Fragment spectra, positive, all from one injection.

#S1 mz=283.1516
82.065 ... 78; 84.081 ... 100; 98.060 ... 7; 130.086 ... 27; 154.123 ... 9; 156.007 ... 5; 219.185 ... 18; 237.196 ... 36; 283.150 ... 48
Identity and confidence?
Fragments with one fitting formula: 154.123 C9H16NO+, 130.086 C6H12NO2+, 98.060 C5H8NO+, 84.081 C5H10N+, 82.065 C5H8N+. No confident formula. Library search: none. tR 2.9 min.

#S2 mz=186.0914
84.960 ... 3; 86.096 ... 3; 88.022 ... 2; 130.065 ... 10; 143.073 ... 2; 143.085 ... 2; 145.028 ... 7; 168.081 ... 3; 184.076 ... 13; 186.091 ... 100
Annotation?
Neutral losses: H2O to 168.081, HNCO to 143.085. Fragments with one fitting formula: 143.085 C11H11+, 130.065 C9H8N+. No confident formula. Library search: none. tR 3.0 min.

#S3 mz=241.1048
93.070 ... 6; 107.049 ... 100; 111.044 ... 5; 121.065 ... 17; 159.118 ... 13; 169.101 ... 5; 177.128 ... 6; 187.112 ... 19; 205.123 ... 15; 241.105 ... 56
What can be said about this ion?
No confident formula. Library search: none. tR 3.0 min.

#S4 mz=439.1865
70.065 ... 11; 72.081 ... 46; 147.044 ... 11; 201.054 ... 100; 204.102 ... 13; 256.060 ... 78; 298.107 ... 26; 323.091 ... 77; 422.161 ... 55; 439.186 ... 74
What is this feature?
Likely formula C24H26N2O6 ([M+H]+, ion C24H27N2O6+). tR 3.0 min.
Peaks: 70.065 = C4H8N+; 72.081 = C4H10N+; 147.044 = C9H7O2+; 201.054 = C12H9O3+; 204.102 = C12H14NO2+; 256.060 = C14H10NO4+; 298.107 = C17H16NO4+; 323.091 = C19H15O5+; 422.161 = C24H24NO6+; 439.186 = C24H27N2O6+ (precursor)

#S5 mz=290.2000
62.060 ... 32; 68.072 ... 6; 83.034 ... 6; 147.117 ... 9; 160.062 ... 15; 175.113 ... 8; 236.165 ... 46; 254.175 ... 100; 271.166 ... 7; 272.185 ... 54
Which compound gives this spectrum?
Fragments with one fitting formula: 62.060 C2H8NO+. No confident formula. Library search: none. tR 3.0 min.

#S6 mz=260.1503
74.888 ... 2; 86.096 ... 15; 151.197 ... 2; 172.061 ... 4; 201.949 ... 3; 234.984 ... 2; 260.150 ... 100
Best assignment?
Fragments with one fitting formula: 172.061 C8H6N5+, 86.096 C5H12N+. Candidate ion formulas, none certain: C13H18N5O+ (score 0.16, explains 48%). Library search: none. tR 3.1 min.

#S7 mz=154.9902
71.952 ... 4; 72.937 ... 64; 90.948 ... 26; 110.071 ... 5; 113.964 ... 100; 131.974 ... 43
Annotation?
Likely inorganic or metal-containing ion. tR 3.1 min.

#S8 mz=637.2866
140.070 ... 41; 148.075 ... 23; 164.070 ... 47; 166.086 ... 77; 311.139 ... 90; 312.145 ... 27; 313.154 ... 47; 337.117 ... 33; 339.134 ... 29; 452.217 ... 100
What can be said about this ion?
Best ion formula, uncertain: C33H41N4O9+. This scan alone may not settle the call. tR 3.1 min.
Peaks: 140.070 = C7H10NO2+; 148.075 = C9H10NO+; 164.070 = C9H10NO2+; 166.086 = C9H12NO2+; 311.139 = C18H19N2O3+; 313.154 = C18H21N2O3+; 337.117 = C19H17N2O4+; 339.134 = C19H19N2O4+; 452.217 = C25H30N3O5+

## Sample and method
Organism or sample type: Mus musculus
Acquired on: Q Exactive
Study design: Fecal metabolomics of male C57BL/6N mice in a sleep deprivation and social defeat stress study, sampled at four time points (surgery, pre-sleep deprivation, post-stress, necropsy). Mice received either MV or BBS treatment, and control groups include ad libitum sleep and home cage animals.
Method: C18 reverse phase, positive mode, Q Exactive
Strain: C57BL/6N
Latitude and longitude as deposited: 42.06 N, 87.67 W
Extract: methanol-water (1:1)
Treatment: MV
Material: stool
Time: necropsy
Sleep: ad libitum
Study: ONR Primary - Stool
Repository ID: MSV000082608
